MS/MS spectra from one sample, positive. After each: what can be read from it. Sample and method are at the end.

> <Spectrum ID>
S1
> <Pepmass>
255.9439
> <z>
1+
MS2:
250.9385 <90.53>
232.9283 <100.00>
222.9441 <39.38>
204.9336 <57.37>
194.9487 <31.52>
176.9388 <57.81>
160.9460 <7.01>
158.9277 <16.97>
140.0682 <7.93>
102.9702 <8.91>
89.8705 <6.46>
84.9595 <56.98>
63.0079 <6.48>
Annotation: Likely inorganic or metal-containing ion. It comes off at 4.4 min.

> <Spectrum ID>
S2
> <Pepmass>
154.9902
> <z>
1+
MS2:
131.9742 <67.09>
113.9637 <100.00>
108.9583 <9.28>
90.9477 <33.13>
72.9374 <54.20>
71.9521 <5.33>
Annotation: Likely inorganic or metal-containing ion. It comes off at 4.7 min.

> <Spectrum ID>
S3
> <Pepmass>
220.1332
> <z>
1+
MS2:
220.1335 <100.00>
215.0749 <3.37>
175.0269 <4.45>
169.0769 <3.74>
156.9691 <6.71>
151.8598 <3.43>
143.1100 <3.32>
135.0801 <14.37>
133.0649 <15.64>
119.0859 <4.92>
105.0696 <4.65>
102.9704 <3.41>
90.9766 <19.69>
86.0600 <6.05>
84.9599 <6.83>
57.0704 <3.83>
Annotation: Ion formula probably C13H18NO2+. It comes off at 4.4 min.

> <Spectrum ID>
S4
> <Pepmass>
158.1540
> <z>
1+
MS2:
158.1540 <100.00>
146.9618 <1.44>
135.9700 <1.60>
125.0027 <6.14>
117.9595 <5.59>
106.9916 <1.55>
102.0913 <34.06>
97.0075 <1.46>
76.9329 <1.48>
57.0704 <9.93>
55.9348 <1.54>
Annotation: C9H20NO+; most likely C9H19NO as [M+H]+. No structure assigned. A better scan would help confirm this. It comes off at 4.6 min.
Annotated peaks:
57.0704 C4H9+ (C5H11NO lost)
102.0913 C5H12NO+ (C4H8 lost)
158.1540 C9H20NO+ (precursor)

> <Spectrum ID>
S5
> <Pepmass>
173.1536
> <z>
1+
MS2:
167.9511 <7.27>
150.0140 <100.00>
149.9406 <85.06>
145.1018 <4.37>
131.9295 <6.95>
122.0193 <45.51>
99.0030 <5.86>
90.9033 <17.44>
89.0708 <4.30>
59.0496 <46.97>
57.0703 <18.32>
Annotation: Ion formula C10H21O2+; adduct and structure open. Much of the strong signal is not assigned to this ion. It comes off at 4.6 min.

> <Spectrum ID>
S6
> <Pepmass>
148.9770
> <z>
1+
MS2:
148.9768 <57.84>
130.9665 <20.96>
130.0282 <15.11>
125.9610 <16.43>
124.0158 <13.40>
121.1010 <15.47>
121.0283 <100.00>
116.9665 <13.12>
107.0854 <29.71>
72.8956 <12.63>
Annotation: Likely inorganic or metal-containing ion. It comes off at 4.5 min.

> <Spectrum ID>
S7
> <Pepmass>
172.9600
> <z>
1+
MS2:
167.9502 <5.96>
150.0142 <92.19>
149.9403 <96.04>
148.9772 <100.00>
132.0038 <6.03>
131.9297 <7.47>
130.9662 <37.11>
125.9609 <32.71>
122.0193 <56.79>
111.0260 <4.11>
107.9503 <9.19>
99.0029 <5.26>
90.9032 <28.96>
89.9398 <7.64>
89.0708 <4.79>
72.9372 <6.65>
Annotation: Likely inorganic or metal-containing ion. It comes off at 4.7 min.

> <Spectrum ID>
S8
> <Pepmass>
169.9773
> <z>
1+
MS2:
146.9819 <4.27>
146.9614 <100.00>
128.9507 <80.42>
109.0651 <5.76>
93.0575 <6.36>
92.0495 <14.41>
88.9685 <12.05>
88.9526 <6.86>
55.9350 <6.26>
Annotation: Likely inorganic or metal-containing ion. It comes off at 4.6 min.

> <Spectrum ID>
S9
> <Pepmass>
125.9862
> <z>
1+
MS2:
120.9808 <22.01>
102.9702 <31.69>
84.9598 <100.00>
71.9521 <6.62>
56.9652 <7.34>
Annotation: Probably not a sample metabolite as such: calcium adduct ion, CaC3H4NO2+. It comes off at 4.7 min.

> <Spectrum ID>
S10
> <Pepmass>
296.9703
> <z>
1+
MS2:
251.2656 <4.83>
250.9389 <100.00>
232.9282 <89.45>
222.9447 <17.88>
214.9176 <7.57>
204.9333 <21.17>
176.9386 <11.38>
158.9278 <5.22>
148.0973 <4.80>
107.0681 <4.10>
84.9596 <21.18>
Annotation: Likely inorganic or metal-containing ion. It comes off at 4.2 min.

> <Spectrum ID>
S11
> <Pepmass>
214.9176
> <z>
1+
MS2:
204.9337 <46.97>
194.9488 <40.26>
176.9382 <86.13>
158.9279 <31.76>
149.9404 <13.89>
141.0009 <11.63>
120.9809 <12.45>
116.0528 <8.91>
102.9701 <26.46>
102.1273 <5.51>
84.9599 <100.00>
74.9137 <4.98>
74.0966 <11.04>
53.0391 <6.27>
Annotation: Likely inorganic or metal-containing ion. It comes off at 4.3 min.

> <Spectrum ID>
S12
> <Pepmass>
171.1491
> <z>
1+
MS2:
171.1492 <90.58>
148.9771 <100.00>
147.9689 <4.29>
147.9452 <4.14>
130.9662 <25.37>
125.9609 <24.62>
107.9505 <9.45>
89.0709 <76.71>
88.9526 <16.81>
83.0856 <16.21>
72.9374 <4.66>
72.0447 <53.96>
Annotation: Ion formula probably C9H19N2O+. It comes off at 4.6 min.

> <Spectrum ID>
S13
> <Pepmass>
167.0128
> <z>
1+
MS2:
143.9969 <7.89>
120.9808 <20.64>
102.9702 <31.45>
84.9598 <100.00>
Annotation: Likely inorganic or metal-containing ion. It comes off at 4.7 min.

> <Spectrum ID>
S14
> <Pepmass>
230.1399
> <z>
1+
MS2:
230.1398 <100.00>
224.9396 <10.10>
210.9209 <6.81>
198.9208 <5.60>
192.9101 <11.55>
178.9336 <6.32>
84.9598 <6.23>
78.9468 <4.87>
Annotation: Likely inorganic or metal-containing ion. A better scan would help confirm this. It comes off at 4.4 min.

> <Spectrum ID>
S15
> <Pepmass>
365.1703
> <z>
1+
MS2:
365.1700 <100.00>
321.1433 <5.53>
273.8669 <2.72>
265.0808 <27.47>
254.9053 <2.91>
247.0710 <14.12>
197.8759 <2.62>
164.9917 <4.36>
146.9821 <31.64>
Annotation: Likely bis(2-butoxyethyl) 2-hydroxyethyl phosphate, CCCCOCCOP(=O)(OCCO)OCCOCCCC (C14H31O7P, [M+Na]+). It comes off at 4.7 min.
Annotated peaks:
146.9821 C2H5NaO4P+
164.9917 C2H7NaO5P+
247.0710 C8H17NaO5P+ (C6H14O2 lost)
265.0808 C8H19NaO6P+ (C6H12O lost)
321.1433 C12H27NaO6P+ (C2H4O lost)
365.1700 C14H31NaO7P+ (precursor)
Possible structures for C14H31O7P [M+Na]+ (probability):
73% bis(2-butoxyethyl) 2-hydroxyethyl phosphate, CCCCOCCOP(=O)(OCCO)OCCOCCCC
27% none of these

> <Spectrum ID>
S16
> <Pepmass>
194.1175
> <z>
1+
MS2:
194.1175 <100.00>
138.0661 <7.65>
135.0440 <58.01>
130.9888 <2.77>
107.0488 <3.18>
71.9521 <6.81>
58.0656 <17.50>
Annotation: Ion formula C11H16NO2+; adduct and structure open. A better scan would help confirm this. It comes off at 4.4 min.
Annotated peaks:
58.0656 C3H8N+ (C8H8O2 lost)
107.0488 C7H7O+ (C4H9NO lost)
135.0440 C8H7O2+ (C3H9N lost)
194.1175 C11H16NO2+ (precursor)
Possible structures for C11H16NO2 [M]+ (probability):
30% (4-carboxyphenyl)methyl-trimethylazanium, C[N+](C)(C)Cc1ccc(C(=O)O)cc1
70% none of these

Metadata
MS platform: Q Exactive
Preparation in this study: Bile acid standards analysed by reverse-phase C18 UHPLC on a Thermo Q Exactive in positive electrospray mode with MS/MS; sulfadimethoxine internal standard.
Run type: standard
Method: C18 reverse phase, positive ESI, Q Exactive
Project: ONR Primary Bile acids
